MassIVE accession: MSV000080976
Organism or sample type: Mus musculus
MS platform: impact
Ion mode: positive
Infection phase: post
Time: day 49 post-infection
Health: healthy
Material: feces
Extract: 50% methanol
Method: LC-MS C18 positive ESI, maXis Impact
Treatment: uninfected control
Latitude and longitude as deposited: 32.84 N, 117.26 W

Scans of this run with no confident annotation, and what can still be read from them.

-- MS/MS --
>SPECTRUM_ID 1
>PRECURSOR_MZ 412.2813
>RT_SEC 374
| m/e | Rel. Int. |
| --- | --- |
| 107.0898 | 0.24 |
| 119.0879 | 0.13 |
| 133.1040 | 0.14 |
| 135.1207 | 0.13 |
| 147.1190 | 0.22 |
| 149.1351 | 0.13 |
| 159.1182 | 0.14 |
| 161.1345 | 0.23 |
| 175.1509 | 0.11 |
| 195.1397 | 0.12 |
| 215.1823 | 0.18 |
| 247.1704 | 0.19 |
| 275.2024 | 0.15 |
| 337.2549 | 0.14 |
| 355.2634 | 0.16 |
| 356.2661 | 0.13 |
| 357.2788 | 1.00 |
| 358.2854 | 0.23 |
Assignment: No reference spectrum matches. No formula scored well. Low-mass fragments fit 159.1182 C12H15+.

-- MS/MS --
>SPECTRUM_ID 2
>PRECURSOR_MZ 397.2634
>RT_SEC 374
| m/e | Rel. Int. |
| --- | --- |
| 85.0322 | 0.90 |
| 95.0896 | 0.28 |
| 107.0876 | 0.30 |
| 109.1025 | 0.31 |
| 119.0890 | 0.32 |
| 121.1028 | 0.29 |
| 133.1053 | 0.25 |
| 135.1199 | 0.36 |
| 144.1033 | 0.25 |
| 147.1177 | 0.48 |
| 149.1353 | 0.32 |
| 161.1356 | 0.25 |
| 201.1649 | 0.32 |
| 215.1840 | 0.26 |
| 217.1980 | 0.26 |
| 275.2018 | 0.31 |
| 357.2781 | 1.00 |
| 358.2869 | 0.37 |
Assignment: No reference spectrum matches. No formula scored well. Mass differences fit C6H12O6 to 217.1980. Low-mass fragments fit 147.1177 C11H15+, 121.1028 C9H13+, 109.1025 C8H13+, 107.0876 C8H11+.

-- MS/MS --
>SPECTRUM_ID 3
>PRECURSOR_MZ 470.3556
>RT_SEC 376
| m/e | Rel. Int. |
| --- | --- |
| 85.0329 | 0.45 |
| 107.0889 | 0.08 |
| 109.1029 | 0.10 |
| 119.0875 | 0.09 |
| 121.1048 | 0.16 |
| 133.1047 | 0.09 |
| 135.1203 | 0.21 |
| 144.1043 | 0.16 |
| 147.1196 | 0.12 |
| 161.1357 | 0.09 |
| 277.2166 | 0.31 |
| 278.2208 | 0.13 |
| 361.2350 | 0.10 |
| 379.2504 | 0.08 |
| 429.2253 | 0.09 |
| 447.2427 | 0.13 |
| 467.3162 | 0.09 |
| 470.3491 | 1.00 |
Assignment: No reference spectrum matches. No formula scored well. Low-mass fragments fit 144.1043 C7H14NO2+, 109.1029 C8H13+.

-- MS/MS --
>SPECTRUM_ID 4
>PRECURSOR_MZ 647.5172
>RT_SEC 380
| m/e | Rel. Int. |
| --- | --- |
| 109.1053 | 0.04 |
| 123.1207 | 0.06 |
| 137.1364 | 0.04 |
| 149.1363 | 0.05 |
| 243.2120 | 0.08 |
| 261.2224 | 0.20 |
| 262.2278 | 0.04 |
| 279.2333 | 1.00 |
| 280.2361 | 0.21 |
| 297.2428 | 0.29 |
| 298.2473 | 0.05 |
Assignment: Tentative composition C36H71O9+.
Peaks: 243.2120 C18H27+; 261.2224 C18H29O+; 279.2333 C18H31O2+; 297.2428 C18H33O3+

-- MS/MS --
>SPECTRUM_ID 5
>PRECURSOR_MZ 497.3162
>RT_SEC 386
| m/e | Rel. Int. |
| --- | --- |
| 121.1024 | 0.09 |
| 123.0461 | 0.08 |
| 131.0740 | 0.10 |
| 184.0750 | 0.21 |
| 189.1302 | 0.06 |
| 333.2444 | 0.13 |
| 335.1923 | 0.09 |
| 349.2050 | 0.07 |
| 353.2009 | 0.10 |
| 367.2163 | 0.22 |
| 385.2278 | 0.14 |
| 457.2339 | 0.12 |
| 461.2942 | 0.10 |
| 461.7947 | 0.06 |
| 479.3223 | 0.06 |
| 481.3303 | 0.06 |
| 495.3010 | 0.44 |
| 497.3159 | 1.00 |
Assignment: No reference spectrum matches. Formula candidates: C26H46N2O5P+ 0.11. Mass differences fit 2 H2O to 461.2942. Low-mass fragments fit 121.1024 C9H13+.

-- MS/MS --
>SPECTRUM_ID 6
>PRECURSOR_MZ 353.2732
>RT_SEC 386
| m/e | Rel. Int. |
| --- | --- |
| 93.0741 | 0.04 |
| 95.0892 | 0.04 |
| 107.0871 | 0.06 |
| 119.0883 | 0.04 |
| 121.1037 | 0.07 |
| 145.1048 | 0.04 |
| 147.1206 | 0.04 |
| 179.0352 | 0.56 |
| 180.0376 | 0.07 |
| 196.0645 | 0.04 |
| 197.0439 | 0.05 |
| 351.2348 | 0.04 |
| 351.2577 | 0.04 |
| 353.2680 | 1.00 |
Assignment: Tentative composition C21H37O4+. This scan alone may not settle the call.

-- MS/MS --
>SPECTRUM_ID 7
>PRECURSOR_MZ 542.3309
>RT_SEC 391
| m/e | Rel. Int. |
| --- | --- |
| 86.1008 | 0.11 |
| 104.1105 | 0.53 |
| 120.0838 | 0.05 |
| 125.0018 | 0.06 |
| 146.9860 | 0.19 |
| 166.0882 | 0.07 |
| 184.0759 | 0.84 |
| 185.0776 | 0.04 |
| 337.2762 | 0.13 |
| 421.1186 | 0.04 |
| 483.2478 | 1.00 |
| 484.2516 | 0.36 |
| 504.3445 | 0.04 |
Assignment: Ion C26H50NNaO7P+, likely [M+Na]+ of C26H50NO7P; structure open. Likely class: Glycerophospholipids.
Peaks: 146.9860 C4H4O4P+; 166.0882 C9H12NO2+; 483.2478 C23H41NaO7P+ (loss of C3H9N)

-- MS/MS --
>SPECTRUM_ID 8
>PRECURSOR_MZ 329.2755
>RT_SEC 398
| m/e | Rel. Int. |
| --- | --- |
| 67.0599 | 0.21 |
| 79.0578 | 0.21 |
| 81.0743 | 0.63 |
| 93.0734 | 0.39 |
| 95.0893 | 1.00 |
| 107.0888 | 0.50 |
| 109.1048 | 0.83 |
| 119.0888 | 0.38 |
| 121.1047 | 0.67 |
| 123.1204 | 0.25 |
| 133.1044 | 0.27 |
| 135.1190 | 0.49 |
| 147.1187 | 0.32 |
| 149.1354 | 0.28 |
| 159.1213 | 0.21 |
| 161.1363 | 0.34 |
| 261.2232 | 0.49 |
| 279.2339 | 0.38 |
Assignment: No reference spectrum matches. No formula scored well.

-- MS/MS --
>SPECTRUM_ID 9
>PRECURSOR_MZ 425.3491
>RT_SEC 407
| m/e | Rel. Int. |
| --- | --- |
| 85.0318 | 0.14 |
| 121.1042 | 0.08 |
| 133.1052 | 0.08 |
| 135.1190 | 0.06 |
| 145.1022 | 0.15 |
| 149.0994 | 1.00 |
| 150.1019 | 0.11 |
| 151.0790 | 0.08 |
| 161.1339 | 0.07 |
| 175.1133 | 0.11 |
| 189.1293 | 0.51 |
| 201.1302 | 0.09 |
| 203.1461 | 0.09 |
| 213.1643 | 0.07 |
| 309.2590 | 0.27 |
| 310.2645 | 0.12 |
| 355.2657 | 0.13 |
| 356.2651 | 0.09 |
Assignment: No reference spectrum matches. No formula scored well. Low-mass fragments fit 161.1339 C12H17+, 145.1022 C11H13+, 135.1190 C10H15+.

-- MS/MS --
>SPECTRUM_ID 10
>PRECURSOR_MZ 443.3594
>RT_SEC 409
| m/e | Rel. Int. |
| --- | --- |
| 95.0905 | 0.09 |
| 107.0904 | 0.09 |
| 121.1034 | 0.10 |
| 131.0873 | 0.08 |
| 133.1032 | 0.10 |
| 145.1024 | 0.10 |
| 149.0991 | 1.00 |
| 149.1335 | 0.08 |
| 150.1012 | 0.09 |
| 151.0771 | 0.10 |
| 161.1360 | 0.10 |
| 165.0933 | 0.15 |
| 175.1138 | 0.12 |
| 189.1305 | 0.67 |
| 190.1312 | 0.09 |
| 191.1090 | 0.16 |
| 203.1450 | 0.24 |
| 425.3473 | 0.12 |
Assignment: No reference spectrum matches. Formula candidates: C26H51O3S+ 0.19. Mass differences fit H2O to 425.3473. Low-mass fragments fit 149.1335 C11H17+, 145.1024 C11H13+, 131.0873 C10H11+, 121.1034 C9H13+.

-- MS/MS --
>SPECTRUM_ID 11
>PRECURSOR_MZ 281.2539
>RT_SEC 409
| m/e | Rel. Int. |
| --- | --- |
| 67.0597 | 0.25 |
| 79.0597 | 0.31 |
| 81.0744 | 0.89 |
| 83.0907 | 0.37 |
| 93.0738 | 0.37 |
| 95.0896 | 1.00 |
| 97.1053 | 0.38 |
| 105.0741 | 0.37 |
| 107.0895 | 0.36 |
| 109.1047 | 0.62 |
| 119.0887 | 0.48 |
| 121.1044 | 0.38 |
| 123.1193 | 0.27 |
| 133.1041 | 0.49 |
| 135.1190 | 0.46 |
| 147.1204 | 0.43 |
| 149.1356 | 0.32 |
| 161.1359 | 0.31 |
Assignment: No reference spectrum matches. No formula scored well.

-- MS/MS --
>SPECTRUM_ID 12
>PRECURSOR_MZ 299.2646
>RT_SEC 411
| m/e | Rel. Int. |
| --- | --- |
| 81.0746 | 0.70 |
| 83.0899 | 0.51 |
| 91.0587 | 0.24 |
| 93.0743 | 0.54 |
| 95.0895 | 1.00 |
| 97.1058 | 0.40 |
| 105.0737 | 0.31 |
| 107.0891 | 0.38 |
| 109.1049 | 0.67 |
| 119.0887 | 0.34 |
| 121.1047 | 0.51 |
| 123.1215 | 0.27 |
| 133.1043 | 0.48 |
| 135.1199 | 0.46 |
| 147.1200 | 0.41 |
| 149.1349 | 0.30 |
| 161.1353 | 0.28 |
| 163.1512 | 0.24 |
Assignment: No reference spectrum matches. No formula scored well.

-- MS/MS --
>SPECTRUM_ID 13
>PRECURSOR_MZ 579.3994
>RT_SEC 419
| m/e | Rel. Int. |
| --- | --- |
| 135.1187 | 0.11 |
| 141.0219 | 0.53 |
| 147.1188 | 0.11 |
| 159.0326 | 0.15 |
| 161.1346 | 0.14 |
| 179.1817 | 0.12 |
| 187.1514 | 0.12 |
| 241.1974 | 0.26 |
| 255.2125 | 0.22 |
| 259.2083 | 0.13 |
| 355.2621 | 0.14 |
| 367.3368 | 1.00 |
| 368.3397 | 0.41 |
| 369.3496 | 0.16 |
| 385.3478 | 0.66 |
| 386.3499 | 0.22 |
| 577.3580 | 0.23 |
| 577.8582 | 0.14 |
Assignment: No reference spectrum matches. No formula scored well. Low-mass fragments fit 147.1188 C11H15+, 135.1187 C10H15+.

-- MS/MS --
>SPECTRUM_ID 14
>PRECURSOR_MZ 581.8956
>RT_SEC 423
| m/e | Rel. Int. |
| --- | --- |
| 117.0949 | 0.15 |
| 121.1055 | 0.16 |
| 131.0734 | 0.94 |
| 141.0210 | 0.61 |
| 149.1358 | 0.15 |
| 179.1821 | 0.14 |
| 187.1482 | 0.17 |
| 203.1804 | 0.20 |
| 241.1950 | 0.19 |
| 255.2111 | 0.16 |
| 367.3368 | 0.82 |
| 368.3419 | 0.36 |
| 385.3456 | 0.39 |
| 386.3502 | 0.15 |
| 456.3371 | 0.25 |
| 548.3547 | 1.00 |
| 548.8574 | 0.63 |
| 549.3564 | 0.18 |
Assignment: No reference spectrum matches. No formula scored well.

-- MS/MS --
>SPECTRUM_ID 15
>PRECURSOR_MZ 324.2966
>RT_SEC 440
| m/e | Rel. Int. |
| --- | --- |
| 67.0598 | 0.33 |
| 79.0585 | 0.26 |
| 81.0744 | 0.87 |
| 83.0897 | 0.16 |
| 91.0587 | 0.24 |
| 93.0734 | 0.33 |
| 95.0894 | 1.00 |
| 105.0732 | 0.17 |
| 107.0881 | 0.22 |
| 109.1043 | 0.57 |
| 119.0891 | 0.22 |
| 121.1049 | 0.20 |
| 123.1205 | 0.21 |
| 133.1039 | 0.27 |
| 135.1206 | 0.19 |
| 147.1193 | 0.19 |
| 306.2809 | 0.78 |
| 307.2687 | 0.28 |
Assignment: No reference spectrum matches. No formula scored well. Mass differences fit NH3 to 307.2687.

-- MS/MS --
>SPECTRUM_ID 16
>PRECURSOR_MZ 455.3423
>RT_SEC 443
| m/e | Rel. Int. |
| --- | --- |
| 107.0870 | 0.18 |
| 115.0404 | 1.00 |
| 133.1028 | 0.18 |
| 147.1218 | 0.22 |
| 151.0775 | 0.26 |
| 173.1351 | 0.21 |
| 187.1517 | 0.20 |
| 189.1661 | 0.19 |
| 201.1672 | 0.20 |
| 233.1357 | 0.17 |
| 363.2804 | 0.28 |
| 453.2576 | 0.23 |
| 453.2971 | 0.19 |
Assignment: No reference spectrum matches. No formula scored well. Low-mass fragments fit 133.1028 C10H13+, 107.0870 C8H11+.

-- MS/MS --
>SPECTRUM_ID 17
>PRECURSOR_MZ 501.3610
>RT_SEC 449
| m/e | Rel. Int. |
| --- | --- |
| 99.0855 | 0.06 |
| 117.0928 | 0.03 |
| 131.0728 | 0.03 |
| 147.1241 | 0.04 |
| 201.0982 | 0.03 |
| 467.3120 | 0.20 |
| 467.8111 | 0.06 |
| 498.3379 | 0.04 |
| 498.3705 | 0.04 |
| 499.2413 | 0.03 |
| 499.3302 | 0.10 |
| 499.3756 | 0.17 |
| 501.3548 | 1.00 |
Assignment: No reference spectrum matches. No formula scored well. Low-mass fragments fit 147.1241 C5H15N4O+, 117.0928 C6H13O2+.

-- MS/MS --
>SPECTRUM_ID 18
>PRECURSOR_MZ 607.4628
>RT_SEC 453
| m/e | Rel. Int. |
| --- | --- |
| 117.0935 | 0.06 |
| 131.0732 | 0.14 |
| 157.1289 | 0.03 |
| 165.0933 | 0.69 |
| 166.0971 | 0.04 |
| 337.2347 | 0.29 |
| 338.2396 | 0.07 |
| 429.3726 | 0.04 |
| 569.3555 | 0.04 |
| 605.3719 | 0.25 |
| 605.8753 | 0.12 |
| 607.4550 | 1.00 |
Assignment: Tentative composition C34H64NaO7+.
Peaks: 165.0933 C10H13O2+; 337.2347 C18H34NaO4+; 429.3726 C27H50NaO2+; 607.4550 precursor

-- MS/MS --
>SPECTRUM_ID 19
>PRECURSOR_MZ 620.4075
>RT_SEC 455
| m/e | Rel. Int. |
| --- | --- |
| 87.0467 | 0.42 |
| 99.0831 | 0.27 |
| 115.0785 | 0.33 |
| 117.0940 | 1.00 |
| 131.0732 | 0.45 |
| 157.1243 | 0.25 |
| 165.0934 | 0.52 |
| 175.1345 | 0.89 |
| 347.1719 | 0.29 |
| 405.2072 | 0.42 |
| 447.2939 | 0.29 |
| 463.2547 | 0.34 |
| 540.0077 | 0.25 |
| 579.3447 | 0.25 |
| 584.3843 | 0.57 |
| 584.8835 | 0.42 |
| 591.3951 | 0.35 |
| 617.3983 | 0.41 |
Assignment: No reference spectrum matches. No formula scored well. Mass differences fit 2 H2O to 584.3843. Low-mass fragments fit 157.1243 C9H17O2+.

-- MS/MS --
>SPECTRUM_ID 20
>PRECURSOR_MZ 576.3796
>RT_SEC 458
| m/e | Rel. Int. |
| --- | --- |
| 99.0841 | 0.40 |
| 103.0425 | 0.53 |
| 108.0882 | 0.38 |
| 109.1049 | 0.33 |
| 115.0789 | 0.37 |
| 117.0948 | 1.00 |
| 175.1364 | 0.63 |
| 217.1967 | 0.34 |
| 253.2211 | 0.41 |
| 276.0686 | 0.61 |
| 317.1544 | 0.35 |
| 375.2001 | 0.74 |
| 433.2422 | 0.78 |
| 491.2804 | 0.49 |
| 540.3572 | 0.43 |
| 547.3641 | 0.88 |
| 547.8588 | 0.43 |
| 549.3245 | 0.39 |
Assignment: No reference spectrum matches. No formula scored well. Mass differences fit 2 H2O to 540.3572.

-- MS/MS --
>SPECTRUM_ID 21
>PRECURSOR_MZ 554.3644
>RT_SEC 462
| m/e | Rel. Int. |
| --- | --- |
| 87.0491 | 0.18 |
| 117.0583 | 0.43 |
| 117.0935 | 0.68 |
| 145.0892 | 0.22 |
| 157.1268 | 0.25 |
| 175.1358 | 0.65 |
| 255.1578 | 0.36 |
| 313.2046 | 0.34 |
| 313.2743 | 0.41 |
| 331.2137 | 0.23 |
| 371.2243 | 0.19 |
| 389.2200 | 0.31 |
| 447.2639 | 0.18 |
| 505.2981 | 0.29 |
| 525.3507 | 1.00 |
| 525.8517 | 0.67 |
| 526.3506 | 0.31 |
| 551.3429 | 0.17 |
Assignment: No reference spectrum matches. No formula scored well.

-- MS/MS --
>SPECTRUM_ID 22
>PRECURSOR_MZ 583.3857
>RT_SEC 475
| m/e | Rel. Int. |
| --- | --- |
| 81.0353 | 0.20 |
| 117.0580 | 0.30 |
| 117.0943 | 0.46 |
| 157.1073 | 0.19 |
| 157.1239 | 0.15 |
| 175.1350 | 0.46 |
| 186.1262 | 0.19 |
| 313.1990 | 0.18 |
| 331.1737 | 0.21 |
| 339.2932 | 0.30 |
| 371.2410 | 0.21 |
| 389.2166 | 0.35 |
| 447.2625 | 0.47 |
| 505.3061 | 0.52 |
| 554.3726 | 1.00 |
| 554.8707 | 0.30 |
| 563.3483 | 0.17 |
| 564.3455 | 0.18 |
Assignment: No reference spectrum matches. No formula scored well. Low-mass fragments fit 81.0353 C5H5O+.

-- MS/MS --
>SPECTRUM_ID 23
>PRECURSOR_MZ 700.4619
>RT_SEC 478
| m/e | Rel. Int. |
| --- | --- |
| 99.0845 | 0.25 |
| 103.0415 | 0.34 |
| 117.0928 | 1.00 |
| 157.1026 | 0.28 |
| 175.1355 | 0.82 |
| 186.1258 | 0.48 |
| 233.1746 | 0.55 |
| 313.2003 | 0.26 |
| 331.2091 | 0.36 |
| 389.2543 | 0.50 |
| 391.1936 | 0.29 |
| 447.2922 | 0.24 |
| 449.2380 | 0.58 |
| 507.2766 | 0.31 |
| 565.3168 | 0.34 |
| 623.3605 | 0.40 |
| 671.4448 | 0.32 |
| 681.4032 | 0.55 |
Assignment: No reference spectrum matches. No formula scored well. Low-mass fragments fit 157.1026 C12H13+, 117.0928 C6H13O2+.

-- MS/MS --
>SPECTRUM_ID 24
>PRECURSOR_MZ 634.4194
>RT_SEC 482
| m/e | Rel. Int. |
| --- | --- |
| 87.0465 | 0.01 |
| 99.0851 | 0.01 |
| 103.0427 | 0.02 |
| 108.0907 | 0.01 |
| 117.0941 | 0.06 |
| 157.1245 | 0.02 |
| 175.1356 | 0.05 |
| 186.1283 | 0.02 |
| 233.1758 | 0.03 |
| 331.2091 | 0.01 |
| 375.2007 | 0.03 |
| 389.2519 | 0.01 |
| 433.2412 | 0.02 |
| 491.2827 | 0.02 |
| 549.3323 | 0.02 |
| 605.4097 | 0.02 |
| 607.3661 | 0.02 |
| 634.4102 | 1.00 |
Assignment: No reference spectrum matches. No formula scored well. Low-mass fragments fit 157.1245 C9H17O2+.

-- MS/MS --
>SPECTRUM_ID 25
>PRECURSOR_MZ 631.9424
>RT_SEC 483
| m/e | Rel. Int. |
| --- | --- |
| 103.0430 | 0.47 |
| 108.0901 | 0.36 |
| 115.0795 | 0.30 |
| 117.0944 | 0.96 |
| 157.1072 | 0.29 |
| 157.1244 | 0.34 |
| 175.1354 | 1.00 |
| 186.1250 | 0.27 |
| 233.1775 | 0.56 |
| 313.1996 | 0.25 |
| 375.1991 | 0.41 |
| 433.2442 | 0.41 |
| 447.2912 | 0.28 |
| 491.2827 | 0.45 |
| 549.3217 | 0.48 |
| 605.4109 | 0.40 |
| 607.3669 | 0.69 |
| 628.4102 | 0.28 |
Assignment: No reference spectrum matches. No formula scored well. Low-mass fragments fit 157.1244 C9H17O2+.
